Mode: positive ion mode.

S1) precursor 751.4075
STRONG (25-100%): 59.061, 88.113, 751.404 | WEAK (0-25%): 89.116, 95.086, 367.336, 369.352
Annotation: Fragments with one fitting formula: 88.113 C5H14N+, 59.061 C2H7N2+. Formula: undetermined. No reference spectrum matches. RT 602 s.

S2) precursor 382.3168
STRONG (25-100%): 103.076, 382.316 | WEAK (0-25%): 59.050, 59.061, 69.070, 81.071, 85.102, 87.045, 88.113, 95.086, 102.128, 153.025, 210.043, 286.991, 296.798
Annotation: Fragments with one fitting formula: 102.128 C6H16N+, 95.086 C7H11+, 88.113 C5H14N+, 87.045 C4H7O2+, 85.102 C6H13+, 81.071 C6H9+, 69.070 C5H9+, 59.061 C2H7N2+, 59.050 C3H7O+. Ranked ion formulas (unconfirmed): C20H40N5O2+ (85% of fragment height). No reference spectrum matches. RT 601 s.

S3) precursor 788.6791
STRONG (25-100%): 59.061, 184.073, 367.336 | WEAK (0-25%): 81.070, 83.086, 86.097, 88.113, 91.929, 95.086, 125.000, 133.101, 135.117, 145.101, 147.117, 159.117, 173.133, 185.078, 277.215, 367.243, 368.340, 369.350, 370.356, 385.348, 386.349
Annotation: Fragments with one fitting formula: 159.117 C12H15+, 95.086 C7H11+, 88.113 C5H14N+, 86.097 C5H12N+, 81.070 C6H9+, 59.061 C2H7N2+. Formula: undetermined. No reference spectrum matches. RT 594 s.

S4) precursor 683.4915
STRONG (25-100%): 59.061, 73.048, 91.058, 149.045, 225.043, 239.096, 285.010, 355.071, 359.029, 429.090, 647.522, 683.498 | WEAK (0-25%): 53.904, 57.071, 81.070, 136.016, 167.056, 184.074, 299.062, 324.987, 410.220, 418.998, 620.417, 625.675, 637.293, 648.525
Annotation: Reads as siloxane background ion. (p = 0.95). RT 600 s.

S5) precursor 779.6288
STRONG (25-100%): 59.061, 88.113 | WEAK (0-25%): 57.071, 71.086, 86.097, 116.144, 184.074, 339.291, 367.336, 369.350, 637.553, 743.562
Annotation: Fragments with one fitting formula: 116.144 C7H18N+, 88.113 C5H14N+, 59.061 C2H7N2+. Formula: undetermined. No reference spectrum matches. RT 598 s.

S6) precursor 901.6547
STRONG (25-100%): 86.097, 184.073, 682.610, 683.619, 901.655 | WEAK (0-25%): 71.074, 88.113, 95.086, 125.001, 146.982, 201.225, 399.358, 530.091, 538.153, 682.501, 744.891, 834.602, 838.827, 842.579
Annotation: Fragments with one fitting formula: 88.113 C5H14N+, 86.097 C5H12N+. Formula: undetermined. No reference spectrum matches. RT 604 s.

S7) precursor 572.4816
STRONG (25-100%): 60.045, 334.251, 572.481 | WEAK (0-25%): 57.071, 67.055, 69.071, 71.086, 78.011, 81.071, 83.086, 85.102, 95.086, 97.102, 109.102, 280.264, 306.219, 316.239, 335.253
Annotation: Fragments with one fitting formula: 109.102 C8H13+, 95.086 C7H11+, 85.102 C6H13+, 83.086 C6H11+, 81.071 C6H9+, 71.086 C5H11+, 69.071 C5H9+, 67.055 C5H7+, 60.045 C2H6NO+, 57.071 C4H9+. Ranked ion formulas (unconfirmed): C33H67NO4P+ (95% of fragment height). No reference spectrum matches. RT 609 s.

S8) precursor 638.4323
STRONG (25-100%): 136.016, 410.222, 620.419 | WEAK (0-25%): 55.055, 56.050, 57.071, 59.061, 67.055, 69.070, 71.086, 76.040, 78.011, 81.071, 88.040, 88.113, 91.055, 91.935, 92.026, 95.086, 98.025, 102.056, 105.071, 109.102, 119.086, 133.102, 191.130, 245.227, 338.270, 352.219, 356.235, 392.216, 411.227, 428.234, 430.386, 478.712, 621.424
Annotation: Fragments with one fitting formula: 109.102 C8H13+, 95.086 C7H11+, 88.113 C5H14N+, 88.040 C3H6NO2+, 81.071 C6H9+, 76.040 C2H6NO2+, 71.086 C5H11+, 69.070 C5H9+, 67.055 C5H7+, 59.061 C2H7N2+, 57.071 C4H9+. Formula: undetermined. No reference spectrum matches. RT 602 s.

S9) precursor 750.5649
STRONG (25-100%): 59.061, 88.113 [C5H14N+]
Annotation: A weak lead: PS O-34:0, C40H80NO9P, [M+H]+. (p = 0.51). RT 600 s.

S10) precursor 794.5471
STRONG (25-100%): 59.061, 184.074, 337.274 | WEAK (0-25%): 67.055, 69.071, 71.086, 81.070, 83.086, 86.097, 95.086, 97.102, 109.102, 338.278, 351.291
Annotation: Fragments with one fitting formula: 95.086 C7H11+, 86.097 C5H12N+, 83.086 C6H11+, 81.070 C6H9+, 71.086 C5H11+, 69.071 C5H9+, 67.055 C5H7+, 59.061 C2H7N2+. Formula: undetermined. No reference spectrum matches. RT 606 s.

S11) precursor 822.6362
STRONG (25-100%): 184.073 | WEAK (0-25%): 59.061, 60.082 [C3H10N+], 86.097 [C5H12N+], 88.113, 104.107 [C5H14NO+], 125.000 [C2H6O4P+], 185.077, 822.633 [C48H89NO7P+ (precursor)]
Annotation: Probably PC O-40:5, C48H88NO7P, as [M+H]+. (p = 0.88). RT 600 s.

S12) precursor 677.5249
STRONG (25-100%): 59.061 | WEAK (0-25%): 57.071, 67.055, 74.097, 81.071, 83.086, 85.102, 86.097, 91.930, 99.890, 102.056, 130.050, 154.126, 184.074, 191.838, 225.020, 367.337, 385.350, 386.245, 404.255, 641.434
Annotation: Fragments with one fitting formula: 102.056 C4H8NO2+, 81.071 C6H9+, 59.061 C2H7N2+. Formula: undetermined. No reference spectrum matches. RT 605 s.

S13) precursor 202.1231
STRONG (25-100%): 174.091 [C11H12NO+], 202.123 [C13H16NO+ (precursor)] | WEAK (0-25%): 102.092, 173.083, 175.095
Annotation: Tentatively 6-ethoxy-2,4-dimethylquinoline, CCOc1ccc2nc(C)cc(C)c2c1 (C13H15NO, [M+H]+). (p = 0.66). RT 609 s.
Ranked candidates for C13H15NO [M+H]+: 6-ethoxy-2,4-dimethylquinoline, CCOc1ccc2nc(C)cc(C)c2c1: 0.66; none of these: 0.34

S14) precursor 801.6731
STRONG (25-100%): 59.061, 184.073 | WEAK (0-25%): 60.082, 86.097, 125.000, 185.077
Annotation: Fragments with one fitting formula: 86.097 C5H12N+, 59.061 C2H7N2+. Formula: undetermined. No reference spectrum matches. RT 593 s.

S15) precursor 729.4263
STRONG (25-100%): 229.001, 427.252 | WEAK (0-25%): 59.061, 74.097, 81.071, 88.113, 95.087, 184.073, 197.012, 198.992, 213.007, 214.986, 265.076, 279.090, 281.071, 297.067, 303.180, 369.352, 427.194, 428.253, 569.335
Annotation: Fragments with one fitting formula: 88.113 C5H14N+, 74.097 C4H12N+, 59.061 C2H7N2+. Formula: undetermined. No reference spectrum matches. RT 604 s.

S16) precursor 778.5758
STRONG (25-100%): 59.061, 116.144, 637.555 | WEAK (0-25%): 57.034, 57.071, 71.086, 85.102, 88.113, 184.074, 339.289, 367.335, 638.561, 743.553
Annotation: Best ion formula, uncertain: C45H81NO7P+. RT 595 s.

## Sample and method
Organism: Homo sapiens
Run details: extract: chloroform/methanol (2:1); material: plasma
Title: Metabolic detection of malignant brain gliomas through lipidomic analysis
